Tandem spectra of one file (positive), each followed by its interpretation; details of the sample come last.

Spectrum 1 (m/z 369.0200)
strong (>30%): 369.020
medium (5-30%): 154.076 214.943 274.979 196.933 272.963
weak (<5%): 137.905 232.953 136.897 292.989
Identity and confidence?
Reads as inorganic or metal-containing ion. RT 4.7 min.

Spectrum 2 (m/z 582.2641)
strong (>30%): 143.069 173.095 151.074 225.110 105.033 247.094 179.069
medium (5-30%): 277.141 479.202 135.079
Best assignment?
Ranked ion formulas (unconfirmed): C32H40NO9+, score 0.59. Under C32H40NO9+: peaks explained: 479.202 C28H31O7+, 277.141 C16H21O4+, 247.094 C14H15O4+, 225.110 C12H17O4+, 179.069 C10H11O3+, 173.095 C12H13O+, 151.074 C9H11O2+, 143.069 C7H11O3+, 135.079 C9H11O+, 105.033 C7H5O+. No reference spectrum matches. RT 4.7 min.

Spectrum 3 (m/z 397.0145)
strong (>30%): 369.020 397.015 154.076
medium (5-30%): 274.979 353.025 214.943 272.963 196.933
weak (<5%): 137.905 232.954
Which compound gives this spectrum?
Neutral losses: CO to 369.020, CO2 to 353.025. Ranked ion formulas (unconfirmed): C19H14BrN2O3+, score 0.32. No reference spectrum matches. RT 4.8 min.

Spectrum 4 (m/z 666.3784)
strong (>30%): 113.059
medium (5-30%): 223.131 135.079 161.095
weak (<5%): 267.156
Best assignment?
C35H56NO11+; most likely C35H52O11 as [M+NH4]+. No structure assigned. RT 4.8 min.
Peaks: 223.131 = C13H19O3+; 161.095 = C11H13O+; 135.079 = C9H11O+; 113.059 = C6H9O2+
Candidates for C35H52O11 [M+NH4]+, with the chance of each: C=C(C)C(=O)OCCOCCOCCOc1ccc(C(C)(C)c2ccc(OCCOCCOCCOCCOCCO)cc2)cc1 (in silico): 0.08; C=C(C)C(=O)OCCOCCOCCOCCOCCOCCOc1ccc(C(C)(C)c2ccc(OCCOCCO)cc2)cc1 (in silico): 0.05; not listed: 0.87

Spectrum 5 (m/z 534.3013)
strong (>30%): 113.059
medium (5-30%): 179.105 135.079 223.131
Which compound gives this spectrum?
C29H44NO8+; most likely C29H40O8 as [M+NH4]+. No structure assigned. Class: Benzene and substituted derivatives. RT 4.9 min.
Peaks: 223.131 = C13H19O3+; 179.105 = C11H15O2+; 135.079 = C9H11O+; 113.059 = C6H9O2+
Candidates for C29H40O8 [M+NH4]+, with the chance of each: C=C(C)C(=O)OCCOCCOCCOc1ccc(C(C)(C)c2ccc(OCCOCCO)cc2)cc1 (in silico): 0.15; not listed: 0.85

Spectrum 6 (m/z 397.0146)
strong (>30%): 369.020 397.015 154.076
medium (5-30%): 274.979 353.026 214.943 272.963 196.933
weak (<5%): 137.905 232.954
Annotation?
Neutral losses: CO to 369.020, CO2 to 353.026. Ranked ion formulas (unconfirmed): C19H14BrN2O3+, score 0.32. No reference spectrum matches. RT 4.9 min.

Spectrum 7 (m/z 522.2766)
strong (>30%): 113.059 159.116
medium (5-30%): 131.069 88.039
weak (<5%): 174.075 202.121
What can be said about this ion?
[M+NH4]+ of C26H36N2O8; best candidate, uncertain: C=C(C)C(=O)OCCOC(=O)NC(C)(C)c1cccc(C(C)(C)NC(=O)OCCOC(=O)C(=C)C)c1. Class: Carboxylic acids and derivatives. RT 4.9 min.
Peaks: 159.116 = C12H15+; 131.069 = C6H11O3+; 113.059 = C6H9O2+; 88.039 = C3H6NO2+
Candidates for C26H36N2O8 [M+NH4]+, with the chance of each: C=C(C)C(=O)OCCOC(=O)NC(C)(C)c1cccc(C(C)(C)NC(=O)OCCOC(=O)C(=C)C)c1: 0.57; not listed: 0.43

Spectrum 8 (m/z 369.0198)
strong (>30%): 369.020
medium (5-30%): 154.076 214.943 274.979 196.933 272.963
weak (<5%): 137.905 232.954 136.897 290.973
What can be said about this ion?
Reads as inorganic or metal-containing ion. RT 4.9 min.

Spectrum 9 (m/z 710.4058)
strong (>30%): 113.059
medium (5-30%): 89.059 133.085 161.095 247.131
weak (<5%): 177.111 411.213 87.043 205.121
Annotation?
C37H60NO12+; most likely C37H56O12 as [M+NH4]+. No structure assigned. Class: Benzene and substituted derivatives. RT 5.0 min.
Peaks: 247.131 = C15H19O3+; 161.095 = C11H13O+; 133.085 = C6H13O3+; 113.059 = C6H9O2+; 89.059 = C4H9O2+

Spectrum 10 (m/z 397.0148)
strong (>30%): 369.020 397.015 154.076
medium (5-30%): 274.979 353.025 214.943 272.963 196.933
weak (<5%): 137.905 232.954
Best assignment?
Neutral losses: CO to 369.020, CO2 to 353.025. Ranked ion formulas (unconfirmed): C19H14BrN2O3+, score 0.32. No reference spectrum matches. RT 5.0 min.

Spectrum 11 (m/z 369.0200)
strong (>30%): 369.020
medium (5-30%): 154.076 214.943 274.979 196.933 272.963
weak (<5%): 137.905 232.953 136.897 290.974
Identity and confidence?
Reads as inorganic or metal-containing ion. RT 5.0 min.

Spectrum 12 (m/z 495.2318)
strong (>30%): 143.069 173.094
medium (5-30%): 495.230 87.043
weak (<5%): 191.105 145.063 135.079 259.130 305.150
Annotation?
[M+H-H2O]+ of C29H36O8; best candidate, uncertain: C=C(C)C(=O)OCC(O)COc1ccc(C(C)(C)c2ccc(OCC(O)COC(=O)C(=C)C)cc2)cc1. Class: Benzene and substituted derivatives. RT 5.0 min.
Peaks: 495.230 = C29H35O7+ (precursor); 173.094 = C12H13O+; 143.069 = C7H11O3+; 87.043 = C4H7O2+
Candidates, with the chance of each: C=C(C)C(=O)OCC(O)COc1ccc(C(C)(C)c2ccc(OCC(O)COC(=O)C(=C)C)cc2)cc1 as [M+H-H2O]+: 0.64; C=C(C)C(=O)OCC(O)COc1ccccc1C(CC)c1ccccc1OCC(O)COC(=O)C(=C)C as [M+H-H2O]+: 0.05; C=C(C)C(=O)OCC(O)COc1ccc(C(C)(C)c2ccccc2OCC(O)COC(=O)C(=C)C)cc1 as [M+H-H2O]+: 0.04; C=C(C)C(=O)OCC=COc1ccc(C(C)(C)c2ccc(OCC(O)COC(=O)C(=C)C)cc2)cc1 as [M+H]+ (in silico): 0.03; C=C(C)C(=O)OCC(O)COc1ccc(C(CC)c2ccc(OCC(O)COC(=O)C(=C)C)cc2)cc1 as [M+H-H2O]+: 0.03; not listed: 0.21

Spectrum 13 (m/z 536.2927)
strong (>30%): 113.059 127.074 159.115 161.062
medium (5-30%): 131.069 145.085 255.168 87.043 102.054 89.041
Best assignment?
Tentative composition C27H42N3O8+. RT 5.1 min.
Peaks: 255.168 = C13H23N2O3+; 159.115 = C12H15+; 145.085 = C7H13O3+; 131.069 = C6H11O3+; 127.074 = C7H11O2+; 113.059 = C6H9O2+; 102.054 = C4H8NO2+; 87.043 = C4H7O2+

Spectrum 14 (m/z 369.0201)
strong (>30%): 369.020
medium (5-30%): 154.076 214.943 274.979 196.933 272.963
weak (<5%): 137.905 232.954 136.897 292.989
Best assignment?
Reads as inorganic or metal-containing ion. RT 5.1 min.

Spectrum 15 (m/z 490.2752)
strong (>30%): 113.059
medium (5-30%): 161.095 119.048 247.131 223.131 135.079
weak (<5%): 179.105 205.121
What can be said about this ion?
C27H40NO7+; most likely C27H36O7 as [M+NH4]+. No structure assigned. Class: Benzene and substituted derivatives. RT 5.1 min.
Peaks: 247.131 = C15H19O3+; 223.131 = C13H19O3+; 161.095 = C11H13O+; 135.079 = C9H11O+; 119.048 = C8H7O+; 113.059 = C6H9O2+

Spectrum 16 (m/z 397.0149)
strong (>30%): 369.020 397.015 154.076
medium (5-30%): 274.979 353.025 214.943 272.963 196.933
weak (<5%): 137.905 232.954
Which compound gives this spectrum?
Neutral losses: CO to 369.020, CO2 to 353.025. Ranked ion formulas (unconfirmed): C19H14BrN2O3+, score 0.32. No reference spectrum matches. RT 5.1 min.

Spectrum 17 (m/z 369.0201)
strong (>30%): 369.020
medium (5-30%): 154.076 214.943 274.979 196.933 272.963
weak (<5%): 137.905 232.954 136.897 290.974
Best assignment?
Reads as inorganic or metal-containing ion. RT 5.2 min.

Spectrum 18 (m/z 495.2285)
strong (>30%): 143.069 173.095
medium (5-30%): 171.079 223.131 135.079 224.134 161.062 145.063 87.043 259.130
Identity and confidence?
By mass alone: 143.069 C7H11O3+, 135.079 C9H11O+, 87.043 C4H7O2+. Ranked ion formulas (unconfirmed): C24H35N2O9+, score 0.33. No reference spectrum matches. RT 5.2 min.

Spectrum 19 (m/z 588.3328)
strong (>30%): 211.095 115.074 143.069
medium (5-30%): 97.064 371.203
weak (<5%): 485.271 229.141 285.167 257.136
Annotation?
C29H50NO11+; most likely C29H46O11 as [M+NH4]+. No structure assigned. RT 5.2 min.
Peaks: 485.271 = C25H41O9+; 371.203 = C19H31O7+; 211.095 = C11H15O4+; 143.069 = C7H11O3+; 115.074 = C6H11O2+; 97.064 = C6H9O+

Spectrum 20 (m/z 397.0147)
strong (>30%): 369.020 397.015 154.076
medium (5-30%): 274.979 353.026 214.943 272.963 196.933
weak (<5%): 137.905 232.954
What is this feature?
Neutral losses: CO to 369.020, CO2 to 353.026. Ranked ion formulas (unconfirmed): C19H14BrN2O3+, score 0.32. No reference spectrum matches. RT 5.3 min.

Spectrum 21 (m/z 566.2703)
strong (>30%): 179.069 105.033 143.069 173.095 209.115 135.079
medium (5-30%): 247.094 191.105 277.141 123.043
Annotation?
Tentative composition C30H41NNaO8+. This ion alone may not settle the call. RT 5.3 min.
Peaks: 277.141 = C16H21O4+; 247.094 = C14H15O4+; 209.115 = C12H17O3+; 191.105 = C12H15O2+; 179.069 = C10H11O3+; 173.095 = C12H13O+; 143.069 = C7H11O3+; 135.079 = C9H11O+; 123.043 = C7H7O2+; 105.033 = C7H5O+

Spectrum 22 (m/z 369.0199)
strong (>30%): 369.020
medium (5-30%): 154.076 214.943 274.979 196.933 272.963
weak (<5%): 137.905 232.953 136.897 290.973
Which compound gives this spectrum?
Reads as inorganic or metal-containing ion. RT 5.3 min.

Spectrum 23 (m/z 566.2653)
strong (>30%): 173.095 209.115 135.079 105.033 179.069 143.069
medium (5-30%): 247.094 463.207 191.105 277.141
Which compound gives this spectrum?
Tentative composition C30H41NNaO8+. This ion alone may not settle the call. RT 5.3 min.
Peaks: 277.141 = C16H21O4+; 247.094 = C14H15O4+; 209.115 = C12H17O3+; 191.105 = C12H15O2+; 179.069 = C10H11O3+; 173.095 = C12H13O+; 143.069 = C7H11O3+; 135.079 = C9H11O+; 105.033 = C7H5O+

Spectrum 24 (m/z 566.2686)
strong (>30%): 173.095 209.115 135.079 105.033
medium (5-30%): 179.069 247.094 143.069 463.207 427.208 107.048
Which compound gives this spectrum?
Tentative composition C30H41NNaO8+. This ion alone may not settle the call. RT 5.3 min.
Peaks: 427.208 = C25H31O6+; 247.094 = C14H15O4+; 209.115 = C12H17O3+; 179.069 = C10H11O3+; 173.095 = C12H13O+; 143.069 = C7H11O3+; 135.079 = C9H11O+; 107.048 = C7H7O+; 105.033 = C7H5O+

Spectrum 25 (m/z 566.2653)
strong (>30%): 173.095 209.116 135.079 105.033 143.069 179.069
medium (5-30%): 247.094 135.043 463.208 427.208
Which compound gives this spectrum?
Tentative composition C30H41NNaO8+. This ion alone may not settle the call. RT 5.3 min.
Peaks: 463.208 = C28H31O6+; 427.208 = C25H31O6+; 247.094 = C14H15O4+; 209.116 = C12H17O3+; 179.069 = C10H11O3+; 173.095 = C12H13O+; 143.069 = C7H11O3+; 135.079 = C9H11O+; 135.043 = C8H7O2+; 105.033 = C7H5O+

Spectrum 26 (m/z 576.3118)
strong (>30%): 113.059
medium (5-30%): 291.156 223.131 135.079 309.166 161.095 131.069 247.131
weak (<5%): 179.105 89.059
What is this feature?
C31H46NO9+; most likely C31H42O9 as [M+NH4]+. No structure assigned. Class: Benzene and substituted derivatives. This scan alone may not settle the call. RT 5.3 min.
Peaks: 309.166 = C17H25O5+; 291.156 = C17H23O4+; 247.131 = C15H19O3+; 223.131 = C13H19O3+; 161.095 = C11H13O+; 135.079 = C9H11O+; 131.069 = C6H11O3+; 113.059 = C6H9O2+
Candidates for C31H42O9 [M+NH4]+, with the chance of each: C=C(C)C(=O)OCCOCCOCCOc1ccc(C(C)(C)c2ccc(OCCOCCOC(C)=O)cc2)cc1 (in silico): 0.10; C=C(C)C(=O)OCCOCCOc1ccc(C(C)(C)c2ccc(OCCOCCOCCOC(C)=O)cc2)cc1 (in silico): 0.07; not listed: 0.83

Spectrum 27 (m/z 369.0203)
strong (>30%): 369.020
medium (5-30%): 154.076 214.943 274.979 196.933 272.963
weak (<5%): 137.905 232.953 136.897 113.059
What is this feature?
Reads as inorganic or metal-containing ion. RT 5.4 min.

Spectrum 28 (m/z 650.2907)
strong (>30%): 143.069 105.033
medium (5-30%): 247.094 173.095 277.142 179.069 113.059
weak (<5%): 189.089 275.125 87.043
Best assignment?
C36H44NO10+; most likely C36H40O10 as [M+NH4]+. No structure assigned. Class: Benzene and substituted derivatives. RT 5.4 min.
Peaks: 277.142 = C16H21O4+; 275.125 = C16H19O4+; 247.094 = C14H15O4+; 189.089 = C12H13O2+; 179.069 = C10H11O3+; 173.095 = C12H13O+; 143.069 = C7H11O3+; 113.059 = C6H9O2+; 105.033 = C7H5O+; 87.043 = C4H7O2+

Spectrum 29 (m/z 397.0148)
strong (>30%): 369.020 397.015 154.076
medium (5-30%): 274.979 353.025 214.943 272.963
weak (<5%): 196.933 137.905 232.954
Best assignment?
Neutral losses: CO to 369.020, CO2 to 353.025. Ranked ion formulas (unconfirmed): C19H14BrN2O3+, score 0.32. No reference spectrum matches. RT 5.5 min.

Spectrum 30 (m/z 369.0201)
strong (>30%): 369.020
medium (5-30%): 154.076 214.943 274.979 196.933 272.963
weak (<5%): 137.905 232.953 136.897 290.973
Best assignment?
Reads as inorganic or metal-containing ion. RT 5.5 min.

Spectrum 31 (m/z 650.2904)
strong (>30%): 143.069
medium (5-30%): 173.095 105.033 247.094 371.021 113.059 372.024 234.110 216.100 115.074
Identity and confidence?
C36H44NO10+; most likely C36H40O10 as [M+NH4]+. No structure assigned. RT 5.5 min.
Peaks: 247.094 = C14H15O4+; 234.110 = C13H16NO3+; 216.100 = C13H14NO2+; 173.095 = C12H13O+; 143.069 = C7H11O3+; 115.074 = C6H11O2+; 113.059 = C6H9O2+; 105.033 = C7H5O+

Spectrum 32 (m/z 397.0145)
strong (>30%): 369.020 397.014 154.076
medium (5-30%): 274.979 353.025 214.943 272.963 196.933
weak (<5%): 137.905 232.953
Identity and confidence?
Neutral losses: CO to 369.020, CO2 to 353.025. Ranked ion formulas (unconfirmed): C19H14BrN2O3+, score 0.32. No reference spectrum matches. RT 5.6 min.

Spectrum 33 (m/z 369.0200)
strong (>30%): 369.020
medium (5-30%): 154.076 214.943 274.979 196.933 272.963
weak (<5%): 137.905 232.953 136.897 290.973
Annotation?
Reads as inorganic or metal-containing ion. RT 5.6 min.

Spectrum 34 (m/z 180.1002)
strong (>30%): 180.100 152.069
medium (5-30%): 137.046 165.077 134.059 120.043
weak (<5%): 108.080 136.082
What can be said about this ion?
[M+H]+ of C10H13NO2; best candidate, uncertain: ethyl 4-(methylamino)benzoate, CCOC(=O)c1ccc(NC)cc1. Class: Benzene and substituted derivatives. RT 5.6 min.
Peaks: 180.100 = C10H14NO2+ (precursor); 165.077 = C9H11NO2+•; 152.069 = C8H10NO2+; 137.046 = C7H7NO2+•; 134.059 = C8H8NO+; 120.043 = C7H6NO+; 108.080 = C7H10N+
Candidates for C10H13NO2 [M+H]+, with the chance of each: ethyl 4-(methylamino)benzoate, CCOC(=O)c1ccc(NC)cc1: 0.54; not listed: 0.46

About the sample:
Organism or sample type: Homo sapiens
Instrument: Q Exactive
Study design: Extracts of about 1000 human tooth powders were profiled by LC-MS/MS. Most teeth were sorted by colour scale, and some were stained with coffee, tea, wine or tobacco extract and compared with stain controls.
Material: tooth powder
Method: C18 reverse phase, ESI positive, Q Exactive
Extract: methanol-water (1:1)
Clinical group: no disease reported
Dataset: phase2 1000 teeth
Repository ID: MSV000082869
